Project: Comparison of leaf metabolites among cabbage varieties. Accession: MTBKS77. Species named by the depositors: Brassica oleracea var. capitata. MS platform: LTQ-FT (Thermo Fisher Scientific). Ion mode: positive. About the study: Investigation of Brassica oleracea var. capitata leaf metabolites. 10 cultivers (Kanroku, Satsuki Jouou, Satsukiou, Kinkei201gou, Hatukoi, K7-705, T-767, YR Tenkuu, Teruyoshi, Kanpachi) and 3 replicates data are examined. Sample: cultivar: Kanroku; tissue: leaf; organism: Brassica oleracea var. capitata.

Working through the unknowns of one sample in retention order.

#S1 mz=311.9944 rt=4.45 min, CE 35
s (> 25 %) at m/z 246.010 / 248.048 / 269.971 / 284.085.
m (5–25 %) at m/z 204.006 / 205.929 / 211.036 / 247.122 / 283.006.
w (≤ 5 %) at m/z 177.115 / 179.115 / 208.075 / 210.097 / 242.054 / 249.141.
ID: Likely metal adduct ion. A better scan would help confirm this. Confidence 0.69.

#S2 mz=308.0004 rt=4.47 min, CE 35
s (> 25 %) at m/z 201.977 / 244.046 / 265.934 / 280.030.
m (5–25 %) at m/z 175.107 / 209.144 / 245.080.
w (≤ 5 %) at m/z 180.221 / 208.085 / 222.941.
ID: Likely inorganic or metal-containing ion. A better scan would help confirm this. Confidence 0.78.

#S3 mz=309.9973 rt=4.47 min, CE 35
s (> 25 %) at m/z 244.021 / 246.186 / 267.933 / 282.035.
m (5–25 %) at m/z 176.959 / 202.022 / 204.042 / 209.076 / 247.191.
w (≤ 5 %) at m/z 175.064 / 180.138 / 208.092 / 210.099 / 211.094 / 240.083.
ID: Likely inorganic or metal-containing ion. A better scan would help confirm this. Confidence 0.78.

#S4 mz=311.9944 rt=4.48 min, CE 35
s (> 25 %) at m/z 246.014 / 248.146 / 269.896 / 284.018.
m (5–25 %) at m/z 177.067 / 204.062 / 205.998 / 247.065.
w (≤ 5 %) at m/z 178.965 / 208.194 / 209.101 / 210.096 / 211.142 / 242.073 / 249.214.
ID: Likely metal adduct ion. A better scan would help confirm this. Confidence 0.69.

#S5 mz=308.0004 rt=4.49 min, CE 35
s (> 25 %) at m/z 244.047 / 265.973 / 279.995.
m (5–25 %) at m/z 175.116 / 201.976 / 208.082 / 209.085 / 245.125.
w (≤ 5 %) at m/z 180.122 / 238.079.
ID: Likely metal adduct ion. Confidence 0.55.

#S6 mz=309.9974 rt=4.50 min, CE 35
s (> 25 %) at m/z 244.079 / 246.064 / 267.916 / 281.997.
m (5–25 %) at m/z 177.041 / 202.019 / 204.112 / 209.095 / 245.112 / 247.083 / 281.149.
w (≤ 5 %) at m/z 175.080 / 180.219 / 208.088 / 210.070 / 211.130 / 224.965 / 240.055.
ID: Likely inorganic or metal-containing ion. A better scan would help confirm this. Confidence 0.78.

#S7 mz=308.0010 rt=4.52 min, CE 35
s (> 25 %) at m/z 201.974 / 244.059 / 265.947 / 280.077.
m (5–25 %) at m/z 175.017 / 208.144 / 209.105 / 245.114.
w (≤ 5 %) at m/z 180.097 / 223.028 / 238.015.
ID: Likely inorganic or metal-containing ion. A better scan would help confirm this. Confidence 0.78.

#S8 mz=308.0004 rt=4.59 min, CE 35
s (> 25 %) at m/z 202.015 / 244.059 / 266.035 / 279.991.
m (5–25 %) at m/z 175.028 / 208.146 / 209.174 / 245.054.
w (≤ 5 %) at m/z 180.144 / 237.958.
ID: Likely inorganic or metal-containing ion. A better scan would help confirm this. Confidence 0.78.

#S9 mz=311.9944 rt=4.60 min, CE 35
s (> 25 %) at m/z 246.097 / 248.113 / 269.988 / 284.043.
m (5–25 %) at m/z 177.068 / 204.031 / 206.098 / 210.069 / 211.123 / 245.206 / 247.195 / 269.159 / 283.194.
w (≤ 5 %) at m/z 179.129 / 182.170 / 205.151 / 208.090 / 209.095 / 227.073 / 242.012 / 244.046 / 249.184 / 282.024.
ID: Likely inorganic or metal-containing ion. A better scan would help confirm this. Confidence 0.78.

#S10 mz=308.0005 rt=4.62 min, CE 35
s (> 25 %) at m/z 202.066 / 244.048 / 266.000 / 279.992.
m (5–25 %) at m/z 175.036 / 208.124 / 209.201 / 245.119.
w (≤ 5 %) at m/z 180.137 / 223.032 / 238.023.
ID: Likely inorganic or metal-containing ion. A better scan would help confirm this. Confidence 0.78.

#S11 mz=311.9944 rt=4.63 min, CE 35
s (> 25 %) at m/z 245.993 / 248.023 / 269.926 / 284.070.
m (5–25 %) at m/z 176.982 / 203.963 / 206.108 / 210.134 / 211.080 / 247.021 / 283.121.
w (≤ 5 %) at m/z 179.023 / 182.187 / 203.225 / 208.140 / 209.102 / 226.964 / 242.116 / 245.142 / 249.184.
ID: Likely inorganic or metal-containing ion. A better scan would help confirm this. Confidence 0.78.

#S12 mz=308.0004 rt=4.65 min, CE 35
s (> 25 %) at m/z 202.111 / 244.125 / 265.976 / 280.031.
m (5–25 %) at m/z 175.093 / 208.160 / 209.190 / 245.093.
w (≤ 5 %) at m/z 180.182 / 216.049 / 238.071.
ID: Likely inorganic or metal-containing ion. A better scan would help confirm this. Confidence 0.78.

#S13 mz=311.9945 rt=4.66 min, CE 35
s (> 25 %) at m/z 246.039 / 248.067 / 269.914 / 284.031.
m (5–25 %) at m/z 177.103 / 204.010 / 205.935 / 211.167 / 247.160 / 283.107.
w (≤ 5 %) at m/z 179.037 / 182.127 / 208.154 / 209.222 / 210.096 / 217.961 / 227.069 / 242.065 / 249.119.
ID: Likely inorganic or metal-containing ion. A better scan would help confirm this. Confidence 0.78.

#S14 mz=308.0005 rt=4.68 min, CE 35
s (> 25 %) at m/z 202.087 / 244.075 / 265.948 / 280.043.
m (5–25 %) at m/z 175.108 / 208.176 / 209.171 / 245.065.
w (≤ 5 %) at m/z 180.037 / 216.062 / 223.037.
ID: Likely inorganic or metal-containing ion. A better scan would help confirm this. Confidence 0.78.

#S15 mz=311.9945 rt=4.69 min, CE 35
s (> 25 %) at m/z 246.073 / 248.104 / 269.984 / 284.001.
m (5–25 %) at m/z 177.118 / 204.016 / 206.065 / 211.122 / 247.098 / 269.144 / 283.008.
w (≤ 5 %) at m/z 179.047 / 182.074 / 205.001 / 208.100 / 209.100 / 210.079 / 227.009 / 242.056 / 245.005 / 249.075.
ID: Likely inorganic or metal-containing ion. A better scan would help confirm this. Confidence 0.78.

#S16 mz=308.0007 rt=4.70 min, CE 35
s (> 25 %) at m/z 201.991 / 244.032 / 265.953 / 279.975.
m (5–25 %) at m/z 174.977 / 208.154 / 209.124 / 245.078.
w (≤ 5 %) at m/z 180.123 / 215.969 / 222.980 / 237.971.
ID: Likely inorganic or metal-containing ion. A better scan would help confirm this. Confidence 0.78.

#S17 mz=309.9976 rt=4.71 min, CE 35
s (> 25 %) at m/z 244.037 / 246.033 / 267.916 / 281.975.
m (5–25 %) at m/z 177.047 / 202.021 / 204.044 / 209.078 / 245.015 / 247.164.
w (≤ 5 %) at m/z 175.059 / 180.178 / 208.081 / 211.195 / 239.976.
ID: Likely inorganic or metal-containing ion. A better scan would help confirm this. Confidence 0.78.

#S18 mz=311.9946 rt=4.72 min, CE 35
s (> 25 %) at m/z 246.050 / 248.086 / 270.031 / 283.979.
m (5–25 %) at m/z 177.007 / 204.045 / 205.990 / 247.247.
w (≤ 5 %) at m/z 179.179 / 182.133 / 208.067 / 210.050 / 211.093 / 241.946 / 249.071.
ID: Likely inorganic or metal-containing ion. A better scan would help confirm this. Confidence 0.78.

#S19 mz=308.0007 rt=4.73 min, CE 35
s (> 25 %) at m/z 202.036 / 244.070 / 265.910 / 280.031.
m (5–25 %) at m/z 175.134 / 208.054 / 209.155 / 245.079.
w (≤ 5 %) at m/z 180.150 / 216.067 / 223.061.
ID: Likely inorganic or metal-containing ion. A better scan would help confirm this. Confidence 0.78.
